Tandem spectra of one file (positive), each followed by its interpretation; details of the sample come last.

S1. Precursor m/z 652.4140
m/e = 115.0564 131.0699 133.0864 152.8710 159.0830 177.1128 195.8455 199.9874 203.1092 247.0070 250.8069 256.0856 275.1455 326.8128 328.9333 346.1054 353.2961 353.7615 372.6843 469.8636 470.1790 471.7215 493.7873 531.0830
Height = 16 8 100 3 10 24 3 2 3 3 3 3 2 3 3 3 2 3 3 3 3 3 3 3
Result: [M+NH4]+ of C28H58O15; best candidate, uncertain: HO-PEG14-OH, OCCOCCOCCOCCOCCOCCOCCOCCOCCOCCOCCOCCOCCOCCO. This scan alone may not settle the call. Estimated probability 0.67. Elutes at 148 s.
Possible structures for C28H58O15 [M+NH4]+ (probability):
HO-PEG14-OH, OCCOCCOCCOCCOCCOCCOCCOCCOCCOCCOCCOCCOCCOCCO (67%)
something else (33%)
Peak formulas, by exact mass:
131.0699 C6H11O3+
133.0864 C6H13O3+
177.1128 C8H17O4+

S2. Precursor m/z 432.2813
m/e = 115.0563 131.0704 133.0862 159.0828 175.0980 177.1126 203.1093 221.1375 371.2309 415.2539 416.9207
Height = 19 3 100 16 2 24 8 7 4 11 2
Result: Best ion formula, uncertain: C18H42NO10+. This ion alone may not settle the call. Estimated probability 0.67. Elutes at 149 s.
Peak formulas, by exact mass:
133.0862 C6H13O3+
177.1126 C8H17O4+
415.2539 C18H39O10+

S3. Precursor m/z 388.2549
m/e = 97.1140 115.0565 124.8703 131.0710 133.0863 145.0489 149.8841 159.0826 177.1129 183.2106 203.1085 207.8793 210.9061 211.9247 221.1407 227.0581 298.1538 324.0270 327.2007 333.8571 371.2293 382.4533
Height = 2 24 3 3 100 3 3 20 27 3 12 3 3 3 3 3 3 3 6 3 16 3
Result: [M+NH4]+ of C16H34O9, probably Octaethylene glycol, OCCOCCOCCOCCOCCOCCOCCOCCO. This scan alone may not settle the call. Estimated probability 0.72. Elutes at 150 s.
Possible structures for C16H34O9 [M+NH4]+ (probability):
Octaethylene glycol, OCCOCCOCCOCCOCCOCCOCCOCCO (72%)
something else (28%)
Peak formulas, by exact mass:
133.0863 C6H13O3+ (*CCOCCOCCO)
177.1129 C8H17O4+ (*CCOCCOCCOCCO)
371.2293 C16H35O9+

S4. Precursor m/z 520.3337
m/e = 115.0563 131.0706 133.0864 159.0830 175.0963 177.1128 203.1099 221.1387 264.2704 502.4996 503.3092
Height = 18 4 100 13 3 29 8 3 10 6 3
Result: [M+NH4]+ of C22H46O12, probably undecaethylene glycol, OCCOCCOCCOCCOCCOCCOCCOCCOCCOCCOCCO. Likely class: Organooxygen compounds. Estimated probability 0.80. Elutes at 150 s.
Possible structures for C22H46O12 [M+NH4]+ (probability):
undecaethylene glycol, OCCOCCOCCOCCOCCOCCOCCOCCOCCOCCOCCO (80%)
something else (20%)
Peak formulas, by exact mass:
131.0706 C6H11O3+
133.0864 C6H13O3+ (*CCOCCOCCO)
177.1128 C8H17O4+ (*CCOCCOCCOCCO)

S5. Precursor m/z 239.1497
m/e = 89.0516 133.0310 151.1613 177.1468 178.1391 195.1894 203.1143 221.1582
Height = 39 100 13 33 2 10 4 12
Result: Ion formula C10H23O6+; adduct and structure open. This scan alone may not settle the call. Much of the strong signal is not assigned to this ion. Elutes at 152 s.

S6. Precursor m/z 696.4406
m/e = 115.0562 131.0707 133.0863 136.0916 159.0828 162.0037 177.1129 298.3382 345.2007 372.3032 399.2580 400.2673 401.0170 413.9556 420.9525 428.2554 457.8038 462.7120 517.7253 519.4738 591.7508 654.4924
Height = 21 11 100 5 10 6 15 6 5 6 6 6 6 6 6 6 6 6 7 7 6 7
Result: [M+NH4]+ of C30H62O16, probably HO-PEG15-OH, OCCOCCOCCOCCOCCOCCOCCOCCOCCOCCOCCOCCOCCOCCOCCO. This scan alone may not settle the call. Estimated probability 0.70. Elutes at 152 s.
Possible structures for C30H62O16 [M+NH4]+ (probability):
HO-PEG15-OH, OCCOCCOCCOCCOCCOCCOCCOCCOCCOCCOCCOCCOCCOCCOCCO (70%)
something else (30%)
Peak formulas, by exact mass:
131.0707 C6H11O3+
133.0863 C6H13O3+ (*CCOCCOCCO)
162.0037 C4H4NO6+
177.1129 C8H17O4+ (*CCOCCOCCOCCO)

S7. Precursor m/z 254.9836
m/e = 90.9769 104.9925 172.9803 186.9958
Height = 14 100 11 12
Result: Reads as salt cluster ion (C5H7O6Na4+). Estimated probability 0.97. Elutes at 162 s.

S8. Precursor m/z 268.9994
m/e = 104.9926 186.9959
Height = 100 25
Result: Reads as salt cluster ion (C6H9O6Na4+). Estimated probability 0.97. Elutes at 163 s.

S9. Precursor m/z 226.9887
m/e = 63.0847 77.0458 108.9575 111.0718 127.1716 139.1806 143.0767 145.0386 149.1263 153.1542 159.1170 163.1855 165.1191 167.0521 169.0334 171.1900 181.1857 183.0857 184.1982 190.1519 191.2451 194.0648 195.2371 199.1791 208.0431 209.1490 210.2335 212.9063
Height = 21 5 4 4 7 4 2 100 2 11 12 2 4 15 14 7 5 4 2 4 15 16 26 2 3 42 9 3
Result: Likely inorganic or metal-containing ion. This scan alone may not settle the call. Estimated probability 0.78. Elutes at 165 s.

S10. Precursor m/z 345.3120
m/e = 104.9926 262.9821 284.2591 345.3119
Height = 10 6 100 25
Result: Best ion formula, uncertain: C19H41N2O3+. Estimated probability 0.54. Elutes at 168 s.
Possible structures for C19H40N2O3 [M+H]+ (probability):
C[N+](C)([O-])CCCNC(=O)CCCCCCCCCCCCCO (in silico) (13%)
something else (87%)
Peak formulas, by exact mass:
284.2591 C17H34NO2+
345.3119 C19H41N2O3+ precursor

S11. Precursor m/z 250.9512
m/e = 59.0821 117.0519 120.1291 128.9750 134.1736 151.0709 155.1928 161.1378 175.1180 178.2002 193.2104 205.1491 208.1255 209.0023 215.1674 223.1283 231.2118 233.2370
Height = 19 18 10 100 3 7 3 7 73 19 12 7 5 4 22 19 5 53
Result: Best ion formula, uncertain: C7H2Cl2N4NaO+. This scan alone may not settle the call. Much of the strong signal is not assigned to this ion. Elutes at 169 s.

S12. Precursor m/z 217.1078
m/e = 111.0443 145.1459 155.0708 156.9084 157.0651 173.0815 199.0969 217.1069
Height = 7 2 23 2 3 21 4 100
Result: [M+H]+ of C10H16O5; best candidate, uncertain: Lactone G (AA-DEG), O=C1CCCCC(=O)OCCOCCO1. This scan alone may not settle the call. Estimated probability 0.60. Elutes at 173 s.
Possible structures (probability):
Lactone G (AA-DEG), O=C1CCCCC(=O)OCCOCCO1 as [M+H]+ (60%)
bis(2-hydroxyethyl) hexanedioate, O=C(CCCCC(=O)OCCO)OCCO as [M+H-H2O]+ (6%)
6-[2-(2-hydroxyethoxy)ethoxy]-6-oxohexanoic acid, O=C(O)CCCCC(=O)OCCOCCO as [M+H-H2O]+ (5%)
something else (29%)
Peak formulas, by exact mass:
111.0443 C6H7O2+
155.0708 C8H11O3+
173.0815 C8H13O4+
199.0969 C10H15O4+
217.1069 C10H17O5+ precursor

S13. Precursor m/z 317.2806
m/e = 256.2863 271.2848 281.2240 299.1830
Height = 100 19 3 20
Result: Ion formula C17H37N2O3+; adduct and structure open. This scan alone may not settle the call. Elutes at 176 s.

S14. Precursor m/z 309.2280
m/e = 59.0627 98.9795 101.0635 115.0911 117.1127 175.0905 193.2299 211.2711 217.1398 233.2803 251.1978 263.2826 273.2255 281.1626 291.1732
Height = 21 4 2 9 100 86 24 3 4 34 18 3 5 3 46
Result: Best ion formula, uncertain: C15H33O6+. This scan alone may not settle the call. Much of the strong signal is not assigned to this ion. Elutes at 178 s.

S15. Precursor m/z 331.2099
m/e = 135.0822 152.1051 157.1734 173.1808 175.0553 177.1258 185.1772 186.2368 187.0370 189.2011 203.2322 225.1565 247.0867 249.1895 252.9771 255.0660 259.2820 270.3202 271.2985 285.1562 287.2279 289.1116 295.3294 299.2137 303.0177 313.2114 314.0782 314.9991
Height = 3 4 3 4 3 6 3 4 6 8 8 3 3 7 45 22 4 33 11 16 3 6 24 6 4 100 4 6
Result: Best ion formula, uncertain: C15H32NaO6+. This ion alone may not settle the call. Much of the strong signal is not assigned to this ion. Elutes at 180 s.

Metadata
Organism: Homo sapiens
Mass spectrometer: LTQ Orbitrap Velos
Time: 48 h
Material: cells
Treatment: viral protein N plasmid
Strain: HEK293T
Title: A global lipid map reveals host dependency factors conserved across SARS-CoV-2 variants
